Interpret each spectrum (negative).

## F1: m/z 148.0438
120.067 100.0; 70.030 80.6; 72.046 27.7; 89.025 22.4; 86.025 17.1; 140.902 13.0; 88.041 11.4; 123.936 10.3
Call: Ion formula C5H10NO2S-; adduct and structure open. Some main peaks are unassigned, so the spectrum may be mixed. The spectrum may be mixed. Retention time: 21.0 min. Collision energy 40.

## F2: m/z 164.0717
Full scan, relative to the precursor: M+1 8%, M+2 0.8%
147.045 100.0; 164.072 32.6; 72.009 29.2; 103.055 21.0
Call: Likely Phenylalanine, NC(Cc1ccccc1)C(=O)O (C9H11NO2, [M-H]-). Likely class: Carboxylic acids and derivatives. Retention time: 21.1 min. Collision energy 40.
Assigned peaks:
  72.009 = C2H2NO2- (loss of C7H8)
  103.055 = C8H7- (loss of CH3NO2)
  147.045 = C9H7O2- (loss of NH3)
  164.072 = C9H10NO2- precursor
Chance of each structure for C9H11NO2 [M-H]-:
  Phenylalanine, NC(Cc1ccccc1)C(=O)O, p=0.75
  none of these, p=0.25

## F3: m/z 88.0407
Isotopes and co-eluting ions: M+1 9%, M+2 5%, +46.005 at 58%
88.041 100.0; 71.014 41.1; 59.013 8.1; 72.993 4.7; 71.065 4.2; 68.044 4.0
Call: Ion C3H6NO2-, likely [M-H]- of C3H7NO2; structure open. Retention time: 21.1 min. Collision energy 40.
Assigned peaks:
  59.013 = C2H3O2- (loss of CH3N)
  71.014 = C3H3O2- (loss of NH3)
  88.041 = C3H6NO2- precursor
Chance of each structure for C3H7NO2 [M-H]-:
  Alanine, CC(N)C(=O)O, p=0.27
  beta-Alanine, NCCC(=O)O, p=0.07
  none of these, p=0.66

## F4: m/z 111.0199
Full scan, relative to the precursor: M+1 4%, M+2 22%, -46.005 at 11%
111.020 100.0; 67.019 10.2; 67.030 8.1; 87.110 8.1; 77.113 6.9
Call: Ion formula C4H3N2O2-; adduct and structure open. Retention time: 21.2 min. Collision energy 40.

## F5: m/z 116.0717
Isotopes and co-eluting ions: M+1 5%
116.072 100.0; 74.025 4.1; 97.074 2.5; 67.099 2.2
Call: Ion formula C5H10NO2-; adduct and structure open. Retention time: 21.2 min. Collision energy 40.

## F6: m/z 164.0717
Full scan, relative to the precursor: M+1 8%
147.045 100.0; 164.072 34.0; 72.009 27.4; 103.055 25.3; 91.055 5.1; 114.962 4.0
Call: Likely Phenylalanine, NC(Cc1ccccc1)C(=O)O (C9H11NO2, [M-H]-). Likely class: Carboxylic acids and derivatives. Retention time: 21.3 min. Collision energy 40.
Assigned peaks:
  72.009 = C2H2NO2- (loss of C7H8)
  91.055 = C7H7- from *Cc1ccccc1
  103.055 = C8H7- (loss of CH3NO2)
  147.045 = C9H7O2- (loss of NH3)
  164.072 = C9H10NO2- precursor
Chance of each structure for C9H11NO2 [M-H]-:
  Phenylalanine, NC(Cc1ccccc1)C(=O)O, p=0.74
  none of these, p=0.26

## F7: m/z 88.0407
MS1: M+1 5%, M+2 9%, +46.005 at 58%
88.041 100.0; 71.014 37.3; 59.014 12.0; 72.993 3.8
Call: Ion C3H6NO2-, likely [M-H]- of C3H7NO2; structure open. Retention time: 21.4 min. Collision energy 40.
Assigned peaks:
  59.014 = C2H3O2- (loss of CH3N)
  71.014 = C3H3O2- (loss of NH3)
  88.041 = C3H6NO2- precursor
Chance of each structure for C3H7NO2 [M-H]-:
  Alanine, CC(N)C(=O)O, p=0.27
  beta-Alanine, NCCC(=O)O, p=0.07
  none of these, p=0.66

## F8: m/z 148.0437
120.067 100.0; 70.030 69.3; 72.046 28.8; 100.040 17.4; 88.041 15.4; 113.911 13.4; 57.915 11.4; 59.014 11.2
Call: Ion formula C5H10NO2S-; adduct and structure open. The spectrum may be mixed. Retention time: 21.4 min. Collision energy 40.
Assigned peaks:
  59.014 = C2H3O2- (loss of C3H7NS)
  70.030 = C3H4NO- (loss of C2H6OS)
  72.046 = C3H6NO- (loss of C2H4OS)
  88.041 = C3H6NO2- (loss of C2H4S)
  100.040 = C4H6NO2- (loss of CH4S)

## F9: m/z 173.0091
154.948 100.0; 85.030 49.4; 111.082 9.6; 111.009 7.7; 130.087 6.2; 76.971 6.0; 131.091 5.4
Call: Ion formula C6H5O6-; adduct and structure open. Some main peaks are unassigned, so the spectrum may be mixed. The spectrum may be mixed. Retention time: 21.5 min. Collision energy 40.

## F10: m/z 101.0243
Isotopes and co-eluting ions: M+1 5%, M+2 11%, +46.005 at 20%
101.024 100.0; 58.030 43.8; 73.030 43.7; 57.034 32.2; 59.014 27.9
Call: Ion formula C4H5O3-; adduct and structure open. Retention time: 21.6 min. Collision energy 40.
Assigned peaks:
  57.034 = C3H5O- (loss of CO2)
  59.014 = C2H3O2- (loss of C2H2O)
  73.030 = C3H5O2- (loss of CO)
  101.024 = C4H5O3- precursor

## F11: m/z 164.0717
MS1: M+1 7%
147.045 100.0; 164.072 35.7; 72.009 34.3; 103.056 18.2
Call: Likely Phenylalanine, NC(Cc1ccccc1)C(=O)O (C9H11NO2, [M-H]-). Likely class: Carboxylic acids and derivatives. Retention time: 21.7 min. Collision energy 40.
Assigned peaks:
  72.009 = C2H2NO2- (loss of C7H8)
  103.056 = C8H7- (loss of CH3NO2)
  147.045 = C9H7O2- (loss of NH3)
  164.072 = C9H10NO2- precursor
Chance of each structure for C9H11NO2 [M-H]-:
  Phenylalanine, NC(Cc1ccccc1)C(=O)O, p=0.75
  none of these, p=0.25

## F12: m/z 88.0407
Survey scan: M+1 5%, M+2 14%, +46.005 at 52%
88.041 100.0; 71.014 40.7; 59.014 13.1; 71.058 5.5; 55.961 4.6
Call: Ion formula probably C3H6NO2-. Retention time: 21.8 min. Collision energy 40.
Assigned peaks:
  59.014 = C2H3O2- (loss of CH3N)
  71.014 = C3H3O2- (loss of NH3)
  88.041 = C3H6NO2- precursor

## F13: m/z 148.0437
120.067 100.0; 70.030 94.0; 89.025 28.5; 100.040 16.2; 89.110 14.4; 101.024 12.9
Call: Ion formula C5H10NO2S-; adduct and structure open. A better scan would help confirm this. Some main peaks are unassigned, so the spectrum may be mixed. The spectrum may be mixed. Retention time: 21.8 min. Collision energy 40.

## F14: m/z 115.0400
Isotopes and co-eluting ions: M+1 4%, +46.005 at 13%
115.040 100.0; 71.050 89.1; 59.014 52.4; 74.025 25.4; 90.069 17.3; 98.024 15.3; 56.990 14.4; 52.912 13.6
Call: Ion formula C5H7O3-; adduct and structure open. A better scan would help confirm this. Retention time: 21.8 min. Collision energy 40.
Assigned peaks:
  59.014 = C2H3O2- (loss of C3H4O)
  71.050 = C4H7O- (loss of CO2)
  115.040 = C5H7O3- precursor

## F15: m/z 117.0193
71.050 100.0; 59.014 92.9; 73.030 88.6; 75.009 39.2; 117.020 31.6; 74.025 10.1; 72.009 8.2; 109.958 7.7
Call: Ion formula C4H5O4-; adduct and structure open. The spectrum may be mixed. Retention time: 21.9 min. Collision energy 40.
Assigned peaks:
  59.014 = C2H3O2- (loss of C2H2O2)
  73.030 = C3H5O2- (loss of CO2)
  75.009 = C2H3O3- (loss of C2H2O)
  117.020 = C4H5O4- precursor

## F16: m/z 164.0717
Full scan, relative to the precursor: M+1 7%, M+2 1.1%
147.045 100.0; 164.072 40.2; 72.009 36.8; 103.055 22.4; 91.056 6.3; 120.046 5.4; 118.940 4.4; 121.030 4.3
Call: Likely Phenylalanine, NC(Cc1ccccc1)C(=O)O (C9H11NO2, [M-H]-). Likely class: Carboxylic acids and derivatives. Retention time: 21.9 min. Collision energy 40.
Assigned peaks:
  72.009 = C2H2NO2- (loss of C7H8)
  91.056 = C7H7- from *Cc1ccccc1
  103.055 = C8H7- (loss of CH3NO2)
  120.046 = C7H6NO- (loss of C2H4O)
  121.030 = C7H5O2- (loss of C2H5N)
  147.045 = C9H7O2- (loss of NH3)
  164.072 = C9H10NO2- precursor
Chance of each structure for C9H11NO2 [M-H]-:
  Phenylalanine, NC(Cc1ccccc1)C(=O)O, p=0.74
  none of these, p=0.26

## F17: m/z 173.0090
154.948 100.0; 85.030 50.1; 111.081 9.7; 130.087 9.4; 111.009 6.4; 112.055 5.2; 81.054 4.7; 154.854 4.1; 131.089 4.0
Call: Ion formula C6H5O6-; adduct and structure open. A better scan would help confirm this. Some main peaks are unassigned, so the spectrum may be mixed. The spectrum may be mixed. Retention time: 21.9 min. Collision energy 40.

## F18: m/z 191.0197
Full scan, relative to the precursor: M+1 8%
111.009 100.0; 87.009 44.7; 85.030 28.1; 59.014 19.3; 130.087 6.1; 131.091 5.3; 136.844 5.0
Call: Likely Citric acid, O=C(O)CC(O)(CC(=O)O)C(=O)O (C6H8O7, [M-H]-). Likely class: Carboxylic acids and derivatives. Retention time: 21.9 min. Collision energy 40.
Assigned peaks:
  59.014 = C2H3O2- acetate or sugar cross-ring ion
  85.030 = C4H5O2-
  87.009 = C3H3O3-
  111.009 = C5H3O3- (loss of CH4O4)
Chance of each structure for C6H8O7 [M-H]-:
  Citric acid, O=C(O)CC(O)(CC(=O)O)C(=O)O, p=0.79
  none of these, p=0.21

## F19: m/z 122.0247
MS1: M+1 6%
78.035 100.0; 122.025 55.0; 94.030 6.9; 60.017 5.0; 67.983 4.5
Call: Neutral losses: CO2 to 78.035. Tentative formulas, best first: C6H4NO2- (score 0.83, explains 67%). The first would be C6H5NO2 as [M-H]-. Assuming C6H4NO2-: fragments: 94.030 C5H4NO-, 78.035 C5H4N-. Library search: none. Retention time: 22.0 min. Collision energy 40.

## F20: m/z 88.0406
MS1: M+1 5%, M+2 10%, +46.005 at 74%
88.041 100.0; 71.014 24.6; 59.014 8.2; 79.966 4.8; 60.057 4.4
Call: Ion C3H6NO2-, likely [M-H]- of C3H7NO2; structure open. Retention time: 22.0 min. Collision energy 40.
Assigned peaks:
  59.014 = C2H3O2- (loss of CH3N)
  71.014 = C3H3O2- (loss of NH3)
  88.041 = C3H6NO2- precursor
Chance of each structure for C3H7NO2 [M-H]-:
  beta-Alanine, NCCC(=O)O, p=0.11
  none of these, p=0.89

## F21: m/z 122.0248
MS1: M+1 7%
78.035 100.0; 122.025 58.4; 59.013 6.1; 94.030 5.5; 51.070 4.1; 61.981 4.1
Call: Neutral losses: CO2 to 78.035. Tentative formulas, best first: C6H4NO2- (score 0.72, explains 79%). The first would be C6H5NO2 as [M-H]-. Assuming C6H4NO2-: fragments: 94.030 C5H4NO-, 78.035 C5H4N-. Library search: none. Retention time: 22.2 min. Collision energy 40.

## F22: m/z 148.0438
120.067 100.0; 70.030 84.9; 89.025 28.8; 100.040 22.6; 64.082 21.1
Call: Ion formula C5H10NO2S-; adduct and structure open. Some main peaks are unassigned, so the spectrum may be mixed. The spectrum may be mixed. Retention time: 22.2 min. Collision energy 40.

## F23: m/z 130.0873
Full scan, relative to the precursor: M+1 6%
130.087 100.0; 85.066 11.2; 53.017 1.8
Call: Ion formula C6H12NO2-; adduct and structure open. A better scan would help confirm this. Retention time: 22.2 min. Collision energy 40.
Assigned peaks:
  85.066 = C5H9O- (loss of CH3NO)
  130.087 = C6H12NO2- precursor

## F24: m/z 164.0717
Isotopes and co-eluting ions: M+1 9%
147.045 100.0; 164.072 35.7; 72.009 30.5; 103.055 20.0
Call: Likely Phenylalanine, NC(Cc1ccccc1)C(=O)O (C9H11NO2, [M-H]-). Retention time: 22.3 min. Collision energy 40.
Assigned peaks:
  72.009 = C2H2NO2- (loss of C7H8)
  103.055 = C8H7- (loss of CH3NO2)
  147.045 = C9H7O2- (loss of NH3)
  164.072 = C9H10NO2- precursor
Chance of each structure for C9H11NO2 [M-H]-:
  Phenylalanine, NC(Cc1ccccc1)C(=O)O, p=0.75
  none of these, p=0.25

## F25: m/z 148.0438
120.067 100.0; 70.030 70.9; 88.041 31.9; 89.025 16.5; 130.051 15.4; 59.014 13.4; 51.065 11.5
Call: Ion formula probably C5H10NO2S-. Some main peaks are unassigned, so the spectrum may be mixed. The spectrum may be mixed. Retention time: 22.4 min. Collision energy 40.

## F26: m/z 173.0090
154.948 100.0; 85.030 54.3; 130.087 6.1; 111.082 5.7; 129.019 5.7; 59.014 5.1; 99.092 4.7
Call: Ion formula C6H5O6-; adduct and structure open. Some main peaks are unassigned, so the spectrum may be mixed. The spectrum may be mixed. Retention time: 22.5 min. Collision energy 40.

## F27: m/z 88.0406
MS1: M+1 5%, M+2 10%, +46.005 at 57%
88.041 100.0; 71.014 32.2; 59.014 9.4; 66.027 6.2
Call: Ion formula probably C3H6NO2-. Possibly formed in the source. Retention time: 22.6 min. Collision energy 40.
Assigned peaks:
  59.014 = C2H3O2- (loss of CH3N)
  71.014 = C3H3O2- (loss of NH3)
  88.041 = C3H6NO2- precursor

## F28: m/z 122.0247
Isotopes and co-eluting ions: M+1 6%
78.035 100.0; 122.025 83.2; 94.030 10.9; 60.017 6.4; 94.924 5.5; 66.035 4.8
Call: Neutral losses: CO to 94.030, CO2 to 78.035. Tentative formulas, best first: C6H4NO2- (score 0.86, explains 76%). The first would be C6H5NO2 as [M-H]-. Assuming C6H4NO2-: fragments: 94.030 C5H4NO-, 78.035 C5H4N-, 66.035 C4H4N-. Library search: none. Retention time: 22.7 min. Collision energy 40.

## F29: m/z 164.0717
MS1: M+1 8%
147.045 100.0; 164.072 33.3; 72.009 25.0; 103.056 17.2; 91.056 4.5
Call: Likely Phenylalanine, NC(Cc1ccccc1)C(=O)O (C9H11NO2, [M-H]-). Likely class: Carboxylic acids and derivatives. Retention time: 22.7 min. Collision energy 40.
Assigned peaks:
  72.009 = C2H2NO2- (loss of C7H8)
  91.056 = C7H7- from *Cc1ccccc1
  103.056 = C8H7- (loss of CH3NO2)
  147.045 = C9H7O2- (loss of NH3)
  164.072 = C9H10NO2- precursor
Chance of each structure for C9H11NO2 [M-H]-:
  Phenylalanine, NC(Cc1ccccc1)C(=O)O, p=0.75
  none of these, p=0.25

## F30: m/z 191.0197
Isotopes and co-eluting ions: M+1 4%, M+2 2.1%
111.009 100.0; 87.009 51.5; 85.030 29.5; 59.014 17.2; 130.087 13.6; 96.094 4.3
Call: Likely Citric acid, O=C(O)CC(O)(CC(=O)O)C(=O)O (C6H8O7, [M-H]-). Likely class: Carboxylic acids and derivatives. Retention time: 22.8 min. Collision energy 40.
Assigned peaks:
  59.014 = C2H3O2- acetate or sugar cross-ring ion
  85.030 = C4H5O2-
  87.009 = C3H3O3-
  111.009 = C5H3O3- (loss of CH4O4)
Chance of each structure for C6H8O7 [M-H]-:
  Citric acid, O=C(O)CC(O)(CC(=O)O)C(=O)O, p=0.80
  none of these, p=0.20

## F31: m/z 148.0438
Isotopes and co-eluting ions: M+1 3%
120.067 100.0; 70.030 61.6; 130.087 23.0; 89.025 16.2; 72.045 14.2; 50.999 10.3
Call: Ion formula C5H10NO2S-; adduct and structure open. A better scan would help confirm this. Some main peaks are unassigned, so the spectrum may be mixed. Retention time: 22.8 min. Collision energy 40.

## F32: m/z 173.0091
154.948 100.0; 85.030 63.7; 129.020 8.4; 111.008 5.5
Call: Ion formula C6H5O6-; adduct and structure open. Some main peaks are unassigned, so the spectrum may be mixed. The spectrum may be mixed. Retention time: 22.9 min. Collision energy 40.

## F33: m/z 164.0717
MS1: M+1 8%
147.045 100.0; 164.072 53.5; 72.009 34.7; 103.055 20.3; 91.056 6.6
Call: Likely Phenylalanine, NC(Cc1ccccc1)C(=O)O (C9H11NO2, [M-H]-). Likely class: Carboxylic acids and derivatives. Retention time: 22.9 min. Collision energy 40.
Assigned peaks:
  72.009 = C2H2NO2- (loss of C7H8)
  91.056 = C7H7- from *Cc1ccccc1
  103.055 = C8H7- (loss of CH3NO2)
  147.045 = C9H7O2- (loss of NH3)
  164.072 = C9H10NO2- precursor
Chance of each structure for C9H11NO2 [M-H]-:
  Phenylalanine, NC(Cc1ccccc1)C(=O)O, p=0.75
  none of these, p=0.25

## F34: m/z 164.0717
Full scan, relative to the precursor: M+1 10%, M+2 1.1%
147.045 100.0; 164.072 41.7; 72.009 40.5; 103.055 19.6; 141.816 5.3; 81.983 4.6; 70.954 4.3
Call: Likely Phenylalanine, NC(Cc1ccccc1)C(=O)O (C9H11NO2, [M-H]-). Likely class: Carboxylic acids and derivatives. Retention time: 23.1 min. Collision energy 40.
Assigned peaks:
  72.009 = C2H2NO2- (loss of C7H8)
  103.055 = C8H7- (loss of CH3NO2)
  147.045 = C9H7O2- (loss of NH3)
  164.072 = C9H10NO2- precursor
Chance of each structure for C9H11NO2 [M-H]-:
  Phenylalanine, NC(Cc1ccccc1)C(=O)O, p=0.74
  none of these, p=0.26

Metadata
Sample origin: Mus musculus
Mass spectrometer: Thermo Q Exactive Orbitrap
Extract: 80% methanol
Material: T cells
Run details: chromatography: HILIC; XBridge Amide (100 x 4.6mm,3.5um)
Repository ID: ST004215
